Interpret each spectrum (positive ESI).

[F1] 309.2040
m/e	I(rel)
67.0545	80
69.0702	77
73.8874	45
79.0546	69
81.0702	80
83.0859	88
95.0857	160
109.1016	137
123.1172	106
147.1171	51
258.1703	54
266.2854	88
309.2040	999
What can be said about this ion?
Tentative composition C16H30NaO4+. A better scan would help confirm this. tR 30.8 min.
Peak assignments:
m/z 309.2040 C16H30NaO4+ precursor
m/z 147.1171 C11H15+
m/z 123.1172 C9H15+
m/z 109.1016 C8H13+
m/z 95.0857 C7H11+
m/z 83.0859 C6H11+
m/z 81.0702 C6H9+
m/z 79.0546 C6H7+
m/z 69.0702 C5H9+
m/z 67.0545 C5H7+

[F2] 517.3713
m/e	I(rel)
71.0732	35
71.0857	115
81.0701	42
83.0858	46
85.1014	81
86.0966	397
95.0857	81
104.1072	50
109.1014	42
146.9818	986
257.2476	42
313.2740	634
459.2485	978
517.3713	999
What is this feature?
No confident formula. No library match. tR 30.8 min.

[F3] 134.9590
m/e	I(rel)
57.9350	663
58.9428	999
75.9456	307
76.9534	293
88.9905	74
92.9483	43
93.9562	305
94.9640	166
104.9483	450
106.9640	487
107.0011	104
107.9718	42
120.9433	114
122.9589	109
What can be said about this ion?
Likely inorganic or metal-containing ion. tR 31.3 min.

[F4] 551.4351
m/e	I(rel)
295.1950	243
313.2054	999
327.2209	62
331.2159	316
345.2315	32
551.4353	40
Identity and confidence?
Tentative formulas, best first: C32H60N2O3P+ 0.09. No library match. tR 32.2 min.

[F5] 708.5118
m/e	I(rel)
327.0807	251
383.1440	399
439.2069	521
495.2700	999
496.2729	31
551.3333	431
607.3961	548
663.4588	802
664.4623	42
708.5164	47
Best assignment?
Tentative formulas, best first: C51H66NO+ 0.08. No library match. tR 33.0 min.

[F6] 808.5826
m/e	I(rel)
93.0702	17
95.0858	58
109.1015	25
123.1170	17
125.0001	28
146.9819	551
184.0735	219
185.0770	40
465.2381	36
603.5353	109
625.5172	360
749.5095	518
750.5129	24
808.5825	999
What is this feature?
Tentative composition C44H84NNaO8P+. Likely class: Glycerophospholipids. tR 33.4 min.
Peak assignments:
m/z 808.5825 C44H84NNaO8P+ precursor
m/z 749.5095 C41H75NaO8P+
m/z 465.2381 C23H39NaO6P+
m/z 146.9819 C2H5NaO4P+
m/z 109.1015 C8H13+
m/z 95.0858 C7H11+

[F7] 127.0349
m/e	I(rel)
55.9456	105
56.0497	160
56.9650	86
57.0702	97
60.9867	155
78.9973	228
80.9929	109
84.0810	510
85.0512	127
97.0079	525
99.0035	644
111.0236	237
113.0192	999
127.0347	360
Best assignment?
Neutral losses: C2H4 to 99.0035, C2H6O to 80.9929. No confident formula. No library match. tR 33.7 min.

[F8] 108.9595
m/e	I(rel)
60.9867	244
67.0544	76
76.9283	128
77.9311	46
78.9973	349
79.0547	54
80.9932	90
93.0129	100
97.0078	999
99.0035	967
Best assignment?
No confident formula. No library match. tR 33.9 min.

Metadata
Organism: Mus musculus
Acquired on: Orbitrap ID-X
Preparation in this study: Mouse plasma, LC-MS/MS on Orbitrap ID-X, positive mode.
Method: positive mode, Orbitrap ID-X
Treatment: Daboia russelii venom
Material: plasma
Time: 3 h
Data set: Snake Metabolomics bothrops Daboia
Keywords: Snake Metabolomics
MassIVE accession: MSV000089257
